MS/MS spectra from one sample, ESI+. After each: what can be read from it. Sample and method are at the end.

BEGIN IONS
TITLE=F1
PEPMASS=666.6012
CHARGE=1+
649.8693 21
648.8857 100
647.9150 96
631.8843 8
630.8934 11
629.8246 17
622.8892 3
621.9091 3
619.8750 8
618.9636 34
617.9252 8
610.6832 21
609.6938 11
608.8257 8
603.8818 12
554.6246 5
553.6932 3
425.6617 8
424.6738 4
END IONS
Tentative composition C41H80NO5+. A better scan would help confirm this. Eluted at 62.3 min.

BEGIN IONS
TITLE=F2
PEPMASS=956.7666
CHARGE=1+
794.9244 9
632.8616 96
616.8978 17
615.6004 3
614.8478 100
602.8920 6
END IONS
Tentative composition C62H102NO6+. Much of the strong signal is not assigned to this ion. Eluted at 63.0 min.

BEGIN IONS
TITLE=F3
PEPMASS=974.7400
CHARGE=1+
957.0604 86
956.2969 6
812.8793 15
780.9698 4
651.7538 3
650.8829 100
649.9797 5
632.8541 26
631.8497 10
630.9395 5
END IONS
The ion is C54H104NO13+. A better scan would help confirm this. Much of the strong signal is not assigned to this ion. Eluted at 60.7 min.

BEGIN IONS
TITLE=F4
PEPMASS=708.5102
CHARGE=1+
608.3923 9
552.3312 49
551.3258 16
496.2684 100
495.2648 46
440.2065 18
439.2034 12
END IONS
Formula candidates: C37H76NO7P2+ (95% of fragment height). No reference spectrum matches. Eluted at 59.5 min.

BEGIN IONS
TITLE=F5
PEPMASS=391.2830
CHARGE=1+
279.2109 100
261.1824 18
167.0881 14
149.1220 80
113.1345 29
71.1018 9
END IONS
Tentative composition C24H39O4+. Eluted at 61.7 min.

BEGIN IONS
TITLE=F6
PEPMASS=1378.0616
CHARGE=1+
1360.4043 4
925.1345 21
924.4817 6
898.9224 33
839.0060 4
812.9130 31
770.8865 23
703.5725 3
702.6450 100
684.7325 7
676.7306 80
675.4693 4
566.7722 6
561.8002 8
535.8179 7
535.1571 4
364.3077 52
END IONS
Tentative composition C74H152N2NaO14P2+. Another ion of the same compound would help confirm this. Much of the strong signal is not assigned to this ion. Eluted at 58.3 min.

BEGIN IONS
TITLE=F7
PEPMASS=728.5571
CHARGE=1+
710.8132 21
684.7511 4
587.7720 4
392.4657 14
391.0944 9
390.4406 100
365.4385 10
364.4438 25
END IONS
Tentative composition C41H79NO7P+. Much of the strong signal is not assigned to this ion. Eluted at 60.9 min.

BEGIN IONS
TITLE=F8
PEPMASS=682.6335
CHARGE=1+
664.6216 76 C42H82NO4+
646.6116 30 C42H80NO3+
628.6017 6 C42H78NO2+
424.3778 7 C26H50NO3+
318.3001 8 C18H40NO3+
300.2895 50 C18H38NO2+
282.2791 100 C18H36NO+
270.2789 3
265.2525 19 C18H33O+
264.2685 41 C18H34N+
252.2681 10 C17H34N+
109.1012 4
97.1012 3
95.0856 4 C7H11+
END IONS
A weak lead: Cer 42:1;O4, C42H83NO5, [M+H]+. Eluted at 62.3 min.

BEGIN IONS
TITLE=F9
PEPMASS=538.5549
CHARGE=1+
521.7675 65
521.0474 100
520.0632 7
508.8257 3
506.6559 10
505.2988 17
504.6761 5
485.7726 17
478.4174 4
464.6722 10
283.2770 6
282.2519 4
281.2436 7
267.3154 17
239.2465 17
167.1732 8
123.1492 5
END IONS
Tentative composition C35H72NO2+. A better scan would help confirm this. Eluted at 62.2 min.

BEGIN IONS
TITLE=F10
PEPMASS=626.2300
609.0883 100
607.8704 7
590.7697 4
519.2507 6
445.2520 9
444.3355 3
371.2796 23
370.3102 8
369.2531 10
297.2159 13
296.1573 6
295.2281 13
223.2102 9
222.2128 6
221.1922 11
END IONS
Likely siloxane background ion. A better scan would help confirm this. Eluted at 62.3 min.

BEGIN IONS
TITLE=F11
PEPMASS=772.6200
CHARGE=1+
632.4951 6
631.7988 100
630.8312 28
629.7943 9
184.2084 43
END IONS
Tentative composition C44H87NO7P+. Much of the strong signal is not assigned to this ion. Eluted at 59.3 min.

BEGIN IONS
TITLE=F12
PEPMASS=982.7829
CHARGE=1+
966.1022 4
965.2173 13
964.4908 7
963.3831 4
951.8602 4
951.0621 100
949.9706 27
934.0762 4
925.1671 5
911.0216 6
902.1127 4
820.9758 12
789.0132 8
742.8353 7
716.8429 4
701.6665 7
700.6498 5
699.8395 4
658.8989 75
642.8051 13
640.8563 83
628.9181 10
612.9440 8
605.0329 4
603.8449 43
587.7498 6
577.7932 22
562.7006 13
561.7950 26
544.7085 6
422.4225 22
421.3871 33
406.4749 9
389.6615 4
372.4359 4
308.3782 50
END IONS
Tentative composition C64H104NO6+. Much of the strong signal is not assigned to this ion. Eluted at 63.1 min.

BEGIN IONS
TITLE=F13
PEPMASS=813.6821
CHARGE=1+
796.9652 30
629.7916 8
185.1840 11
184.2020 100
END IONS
Tentative composition C47H94N2O6P+. A better scan would help confirm this. Much of the strong signal is not assigned to this ion. Eluted at 62.2 min.

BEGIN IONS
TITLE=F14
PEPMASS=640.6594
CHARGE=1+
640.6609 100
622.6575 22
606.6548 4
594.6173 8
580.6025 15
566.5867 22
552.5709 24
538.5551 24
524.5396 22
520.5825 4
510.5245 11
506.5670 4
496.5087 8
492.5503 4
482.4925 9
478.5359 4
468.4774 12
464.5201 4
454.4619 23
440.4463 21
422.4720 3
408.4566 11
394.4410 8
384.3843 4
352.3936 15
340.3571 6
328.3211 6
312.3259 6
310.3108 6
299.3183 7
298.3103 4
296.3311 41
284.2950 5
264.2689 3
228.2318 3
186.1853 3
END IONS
Mass differences fit C2H6O to 594.6173. Formula candidates: C41H86NO3+ (94% of fragment height). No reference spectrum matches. Eluted at 63.0 min.

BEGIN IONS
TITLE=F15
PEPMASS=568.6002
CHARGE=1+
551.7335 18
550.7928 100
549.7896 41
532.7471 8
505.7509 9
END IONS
Tentative composition C37H78NO2+. A better scan would help confirm this. Eluted at 61.5 min.

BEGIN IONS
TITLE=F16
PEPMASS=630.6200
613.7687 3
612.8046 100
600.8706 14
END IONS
The ion is C42H80NO2+. A better scan would help confirm this. Much of the strong signal is not assigned to this ion. Eluted at 60.0 min.

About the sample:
Sample origin: Homo sapiens
MS platform: LTQ Orbitrap Velos
This injection: time: 48 h; treatment: mock infection; material: primary human airway epithelial cells; method: lipidomics LC-MS/MS positive mode, HSS T3 column, LTQ Orbitrap Velos
Data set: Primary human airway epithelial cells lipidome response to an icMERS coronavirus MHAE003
